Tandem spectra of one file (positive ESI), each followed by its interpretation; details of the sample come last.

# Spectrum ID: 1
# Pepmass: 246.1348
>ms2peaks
84.0808 [10.19] = C5H10N+
86.0962 [7.99] = C5H12N+
87.0332 [3.88]
118.0881 [5.79]
126.0551 [3.59] = C6H8NO2+
128.1071 [4.03] = C7H14NO+
129.1049 [15.61]
131.0555 [14.81]
154.0523 [4.84]
182.1176 [9.23] = C10H16NO2+
183.1124 [10.49]
200.1285 [88.48] = C10H18NO3+
201.1310 [4.77]
211.1062 [4.25]
218.1402 [17.96]
227.1026 [3.59]
228.1235 [58.50] = C11H18NO4+
229.1215 [18.92]
246.1336 [100.00] = C11H20NO5+ precursor
-> Tentative composition C11H20NO5+. A better scan would help confirm this. RT 0.5 min.
Structure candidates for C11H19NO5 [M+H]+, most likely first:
- 2-(4-carboxybutanoylamino)-3-methylpentanoic acid, CCC(C)C(NC(=O)CCCC(=O)O)C(=O)O 0.10
- 2-(4-carboxybutanoylamino)-4-methylpentanoic acid, CC(C)CC(NC(=O)CCCC(=O)O)C(=O)O 0.03
- something else 0.87

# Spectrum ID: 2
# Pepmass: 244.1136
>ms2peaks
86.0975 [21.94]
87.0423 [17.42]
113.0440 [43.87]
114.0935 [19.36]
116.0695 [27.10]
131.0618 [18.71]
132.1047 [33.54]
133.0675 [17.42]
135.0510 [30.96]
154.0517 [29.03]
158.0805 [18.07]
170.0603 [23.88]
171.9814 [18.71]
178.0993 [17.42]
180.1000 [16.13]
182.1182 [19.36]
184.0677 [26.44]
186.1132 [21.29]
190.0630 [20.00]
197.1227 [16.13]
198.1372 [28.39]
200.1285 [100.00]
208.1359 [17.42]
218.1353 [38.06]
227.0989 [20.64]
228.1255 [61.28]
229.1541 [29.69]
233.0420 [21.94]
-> Neutral losses: HCl to 208.1359. By mass alone: 116.0695 C5H10NO2+. RT 0.5 min.

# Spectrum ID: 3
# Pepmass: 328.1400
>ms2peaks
107.0508 [4.14]
120.0815 [20.24] = C8H10N+
130.0678 [5.77]
132.0807 [11.32] = C9H10N+
156.0784 [5.44]
161.0700 [12.40]
166.0846 [21.00]
171.0833 [5.00]
175.1106 [4.14] = C12H15O+
183.0129 [4.24]
196.0577 [6.64]
229.0880 [5.87]
246.1166 [7.07]
264.1241 [13.06] = C14H18NO4+
265.1221 [4.35]
291.0471 [4.03]
292.1191 [22.52] = C15H18NO5+
310.1273 [100.00] = C15H20NO6+
311.1341 [22.63] = C15H21NO6+•
326.1278 [6.96]
328.1395 [19.26] = C15H22NO7+ precursor
-> Likely formula C15H21NO7 ([M+H]+, ion C15H22NO7+). RT 0.7 min.

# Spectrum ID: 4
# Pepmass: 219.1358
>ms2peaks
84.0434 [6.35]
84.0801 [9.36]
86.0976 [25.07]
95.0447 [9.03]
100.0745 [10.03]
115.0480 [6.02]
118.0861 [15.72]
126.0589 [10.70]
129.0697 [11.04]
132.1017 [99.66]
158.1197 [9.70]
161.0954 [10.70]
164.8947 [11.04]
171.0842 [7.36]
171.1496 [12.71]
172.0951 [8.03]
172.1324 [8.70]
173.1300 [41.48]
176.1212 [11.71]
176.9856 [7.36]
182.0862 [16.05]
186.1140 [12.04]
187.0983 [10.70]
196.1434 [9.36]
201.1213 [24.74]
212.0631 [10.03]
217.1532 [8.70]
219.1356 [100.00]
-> Neutral losses: CH2O2 to 173.1300. By mass alone: 171.1496 C9H19N2O+, 129.0697 C10H9+, 84.0801 C5H10N+. RT 0.8 min.

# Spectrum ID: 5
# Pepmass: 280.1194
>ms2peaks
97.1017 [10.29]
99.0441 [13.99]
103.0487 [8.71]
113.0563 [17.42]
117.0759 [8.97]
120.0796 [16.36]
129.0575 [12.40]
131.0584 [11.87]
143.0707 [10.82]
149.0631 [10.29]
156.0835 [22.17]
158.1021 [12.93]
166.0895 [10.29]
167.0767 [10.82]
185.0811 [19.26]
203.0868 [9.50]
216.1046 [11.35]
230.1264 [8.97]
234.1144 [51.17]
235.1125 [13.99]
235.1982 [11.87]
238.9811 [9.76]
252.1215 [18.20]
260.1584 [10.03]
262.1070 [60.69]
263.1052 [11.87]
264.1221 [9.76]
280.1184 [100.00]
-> Neutral losses: CH2O2 to 234.1144. By mass alone: 143.0707 C7H11O3+, 99.0441 C5H7O2+, 97.1017 C7H13+. RT 0.8 min.

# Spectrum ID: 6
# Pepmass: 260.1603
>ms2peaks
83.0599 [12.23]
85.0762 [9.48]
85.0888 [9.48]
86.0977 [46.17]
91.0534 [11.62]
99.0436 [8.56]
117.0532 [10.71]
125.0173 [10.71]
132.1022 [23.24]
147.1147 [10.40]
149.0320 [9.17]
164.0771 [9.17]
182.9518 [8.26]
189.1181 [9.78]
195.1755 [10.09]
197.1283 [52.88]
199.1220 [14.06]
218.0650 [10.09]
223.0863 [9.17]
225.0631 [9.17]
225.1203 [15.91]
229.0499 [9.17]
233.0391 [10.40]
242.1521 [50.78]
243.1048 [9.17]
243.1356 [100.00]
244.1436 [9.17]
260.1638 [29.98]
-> Tentative composition C11H22N3O4+. A better scan would help confirm this. RT 0.8 min.

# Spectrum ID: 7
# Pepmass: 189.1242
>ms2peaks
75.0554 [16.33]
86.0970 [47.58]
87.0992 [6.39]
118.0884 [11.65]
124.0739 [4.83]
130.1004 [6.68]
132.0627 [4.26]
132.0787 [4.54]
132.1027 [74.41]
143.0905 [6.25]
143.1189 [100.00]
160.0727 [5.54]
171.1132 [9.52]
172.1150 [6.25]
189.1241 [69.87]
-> Composition C8H17N2O3+; not identified further. A better scan would help confirm this. RT 0.8 min.

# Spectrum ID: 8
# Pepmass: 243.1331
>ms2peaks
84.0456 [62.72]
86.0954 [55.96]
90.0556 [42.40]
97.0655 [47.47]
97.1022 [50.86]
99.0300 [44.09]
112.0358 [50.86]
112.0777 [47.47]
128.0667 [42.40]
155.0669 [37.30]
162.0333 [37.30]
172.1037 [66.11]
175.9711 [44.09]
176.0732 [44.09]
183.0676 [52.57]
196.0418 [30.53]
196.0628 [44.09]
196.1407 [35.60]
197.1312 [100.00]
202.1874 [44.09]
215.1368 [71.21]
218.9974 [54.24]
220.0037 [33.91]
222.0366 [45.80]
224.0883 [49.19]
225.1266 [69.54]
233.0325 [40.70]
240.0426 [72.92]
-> Tentative composition C11H19N2O4+. RT 0.9 min.

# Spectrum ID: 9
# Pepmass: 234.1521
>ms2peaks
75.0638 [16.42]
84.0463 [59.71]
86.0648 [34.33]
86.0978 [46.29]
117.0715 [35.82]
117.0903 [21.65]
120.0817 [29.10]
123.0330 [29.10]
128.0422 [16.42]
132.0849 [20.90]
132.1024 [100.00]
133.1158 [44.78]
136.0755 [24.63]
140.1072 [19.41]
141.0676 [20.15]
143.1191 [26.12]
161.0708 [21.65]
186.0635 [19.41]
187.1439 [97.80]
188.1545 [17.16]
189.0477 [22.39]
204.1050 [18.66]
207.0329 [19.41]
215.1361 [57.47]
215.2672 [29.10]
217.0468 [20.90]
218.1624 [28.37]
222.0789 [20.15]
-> By mass alone: 132.1024 C6H14NO2+. RT 0.9 min.

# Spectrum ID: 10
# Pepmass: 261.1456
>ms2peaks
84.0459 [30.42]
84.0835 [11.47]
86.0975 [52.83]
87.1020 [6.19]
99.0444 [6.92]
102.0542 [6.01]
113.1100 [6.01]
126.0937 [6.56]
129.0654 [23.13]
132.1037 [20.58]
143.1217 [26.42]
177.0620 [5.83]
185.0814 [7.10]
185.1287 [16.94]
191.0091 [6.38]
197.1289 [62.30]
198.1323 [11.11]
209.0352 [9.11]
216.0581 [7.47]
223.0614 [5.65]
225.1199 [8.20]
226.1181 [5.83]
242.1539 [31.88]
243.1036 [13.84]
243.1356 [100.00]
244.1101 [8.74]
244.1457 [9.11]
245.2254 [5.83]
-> Composition C11H21N2O5+; not identified further. A better scan would help confirm this. RT 0.9 min.

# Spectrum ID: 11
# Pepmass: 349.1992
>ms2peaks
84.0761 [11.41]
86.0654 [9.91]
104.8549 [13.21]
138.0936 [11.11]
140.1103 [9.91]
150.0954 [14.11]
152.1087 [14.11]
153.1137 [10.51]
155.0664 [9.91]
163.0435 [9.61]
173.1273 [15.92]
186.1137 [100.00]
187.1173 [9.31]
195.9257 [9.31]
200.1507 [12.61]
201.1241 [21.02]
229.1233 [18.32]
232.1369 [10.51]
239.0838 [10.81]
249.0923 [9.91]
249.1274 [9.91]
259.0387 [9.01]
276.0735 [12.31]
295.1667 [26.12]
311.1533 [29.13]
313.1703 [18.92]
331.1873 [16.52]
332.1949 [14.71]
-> Tentative composition C20H29O5+. This spectrum alone may not be enough to confirm it. Some main peaks are unassigned, so the spectrum may be mixed. RT 0.9 min.

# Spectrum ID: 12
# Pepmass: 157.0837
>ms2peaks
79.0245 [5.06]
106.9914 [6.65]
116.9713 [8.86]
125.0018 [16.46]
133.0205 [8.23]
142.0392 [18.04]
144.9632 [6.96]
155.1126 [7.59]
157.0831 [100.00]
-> Tentative composition C6H14NaO3+. This spectrum alone may not be enough to confirm it. RT 1.0 min.

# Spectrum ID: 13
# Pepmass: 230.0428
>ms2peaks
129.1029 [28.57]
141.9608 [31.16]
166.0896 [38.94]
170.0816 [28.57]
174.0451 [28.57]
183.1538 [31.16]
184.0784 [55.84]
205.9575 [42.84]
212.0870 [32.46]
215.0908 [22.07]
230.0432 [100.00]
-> Composition C10H9NNaO4+; not identified further. This ion alone may not settle the call. RT 1.0 min.

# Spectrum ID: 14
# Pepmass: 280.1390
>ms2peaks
116.0713 [87.55] = C5H10NO2+
121.0698 [7.18]
136.0761 [100.00] = C8H10NO+
137.0753 [5.79]
242.0609 [4.39]
262.1018 [8.28]
264.1241 [4.59]
-> Tentative composition C11H22NO7+. A better scan would help confirm this. RT 1.3 min.

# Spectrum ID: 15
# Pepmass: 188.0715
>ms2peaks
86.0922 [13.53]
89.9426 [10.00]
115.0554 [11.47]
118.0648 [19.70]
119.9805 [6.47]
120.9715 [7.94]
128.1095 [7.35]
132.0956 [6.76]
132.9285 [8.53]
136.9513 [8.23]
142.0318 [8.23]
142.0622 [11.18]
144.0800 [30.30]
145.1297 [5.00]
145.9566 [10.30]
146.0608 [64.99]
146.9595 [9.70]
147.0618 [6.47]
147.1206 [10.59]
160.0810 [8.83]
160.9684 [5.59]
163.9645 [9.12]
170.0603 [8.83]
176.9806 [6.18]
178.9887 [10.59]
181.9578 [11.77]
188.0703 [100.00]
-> Composition C11H10NO2+; not identified further. RT 1.4 min.

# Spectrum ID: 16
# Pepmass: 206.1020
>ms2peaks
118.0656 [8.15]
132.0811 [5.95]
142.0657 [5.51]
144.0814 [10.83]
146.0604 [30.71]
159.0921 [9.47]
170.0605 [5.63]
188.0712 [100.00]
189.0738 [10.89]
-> By mass alone: 144.0814 C10H10N+, 132.0811 C9H10N+, 118.0656 C8H8N+. RT 1.4 min.

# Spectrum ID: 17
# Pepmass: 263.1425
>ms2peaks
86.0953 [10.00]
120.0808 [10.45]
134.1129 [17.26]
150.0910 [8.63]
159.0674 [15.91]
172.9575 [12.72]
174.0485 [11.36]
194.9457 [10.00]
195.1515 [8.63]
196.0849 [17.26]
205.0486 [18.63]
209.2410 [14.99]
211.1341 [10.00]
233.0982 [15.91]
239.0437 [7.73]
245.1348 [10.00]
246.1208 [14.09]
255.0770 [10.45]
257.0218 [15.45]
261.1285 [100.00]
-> Formula candidates: C19H19O+ (score 0.44, explains 13%). By mass alone: 86.0953 C5H12N+. RT 1.8 min.

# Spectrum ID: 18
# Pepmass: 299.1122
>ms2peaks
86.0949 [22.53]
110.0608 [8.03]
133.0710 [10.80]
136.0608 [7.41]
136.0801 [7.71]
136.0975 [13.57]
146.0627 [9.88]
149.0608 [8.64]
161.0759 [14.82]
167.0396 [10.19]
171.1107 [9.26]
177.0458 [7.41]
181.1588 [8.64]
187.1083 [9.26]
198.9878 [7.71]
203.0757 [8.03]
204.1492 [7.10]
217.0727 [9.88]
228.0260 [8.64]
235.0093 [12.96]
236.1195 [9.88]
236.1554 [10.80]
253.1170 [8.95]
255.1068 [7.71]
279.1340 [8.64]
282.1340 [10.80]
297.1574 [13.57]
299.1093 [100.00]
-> By mass alone: 136.0975 C5H14NO3+, 110.0608 C6H8NO+. RT 1.8 min.

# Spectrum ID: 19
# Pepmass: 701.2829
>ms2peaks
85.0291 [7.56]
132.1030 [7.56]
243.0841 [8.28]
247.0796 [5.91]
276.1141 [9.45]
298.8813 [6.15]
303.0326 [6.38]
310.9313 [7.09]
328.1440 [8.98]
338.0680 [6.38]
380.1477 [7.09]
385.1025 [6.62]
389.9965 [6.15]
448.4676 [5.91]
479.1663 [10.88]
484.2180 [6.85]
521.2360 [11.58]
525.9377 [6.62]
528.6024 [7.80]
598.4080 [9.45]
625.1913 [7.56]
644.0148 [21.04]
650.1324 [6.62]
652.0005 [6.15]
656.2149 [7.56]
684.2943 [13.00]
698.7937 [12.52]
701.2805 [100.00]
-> Tentative composition C27H50NaO19+. This ion alone may not settle the call. RT 1.9 min.

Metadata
Species: Homo sapiens
MS platform: maXis
Preparation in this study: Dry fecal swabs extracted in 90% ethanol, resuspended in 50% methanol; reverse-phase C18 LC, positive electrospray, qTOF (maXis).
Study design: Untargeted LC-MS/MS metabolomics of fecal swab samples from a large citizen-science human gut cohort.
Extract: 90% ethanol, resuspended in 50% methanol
Material: feces
Clinical group: unhealthy (not otherwise specified)
Study: AmericanGut3K dataset
Keywords: Fecal
Accession: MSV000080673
